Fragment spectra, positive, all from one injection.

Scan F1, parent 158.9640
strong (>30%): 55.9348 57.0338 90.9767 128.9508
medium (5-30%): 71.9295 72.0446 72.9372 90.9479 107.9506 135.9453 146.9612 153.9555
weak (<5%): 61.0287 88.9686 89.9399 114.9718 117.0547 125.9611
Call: Likely inorganic or metal-containing ion. Estimated probability 0.80. Retention 0.1 min.

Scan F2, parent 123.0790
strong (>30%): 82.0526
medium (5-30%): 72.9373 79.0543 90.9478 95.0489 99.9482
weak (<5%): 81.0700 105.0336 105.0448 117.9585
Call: No annotation. Retention 0.5 min.

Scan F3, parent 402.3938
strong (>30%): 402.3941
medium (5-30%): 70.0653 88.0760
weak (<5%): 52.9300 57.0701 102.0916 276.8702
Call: Best ion formula, uncertain: C24H52NO3+. Estimated probability 0.59. Retention 18.2 min.
Possible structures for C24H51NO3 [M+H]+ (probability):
2-[2-(2-hydroxyethoxy)ethyl-octadecylamino]ethanol, CCCCCCCCCCCCCCCCCCN(CCO)CCOCCO: 0.10
other: 0.90
Peaks:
m/z 57.0701 C4H9+
m/z 70.0653 C4H8N+
m/z 88.0760 C4H10NO+
m/z 102.0916 C5H12NO+
m/z 402.3941 C24H52NO3+ precursor

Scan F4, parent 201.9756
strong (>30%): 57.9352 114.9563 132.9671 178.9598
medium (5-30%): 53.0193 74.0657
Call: Likely inorganic or metal-containing ion. Estimated probability 0.80. Retention 24.8 min.

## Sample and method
Sample origin: Camellia sinensis with Eurotium cristatum
Study design: Solid-state fermentation of Fuzhuan brick tea with Eurotium cristatum was followed over several days under different temperatures and moisture contents. The design compares fermentation time, temperature and initial moisture, with blanks, media controls and QC runs.
Sample metadata: setting: 30 C fermentation temperature; time: day 2; medium: 26% initial moisture
Title: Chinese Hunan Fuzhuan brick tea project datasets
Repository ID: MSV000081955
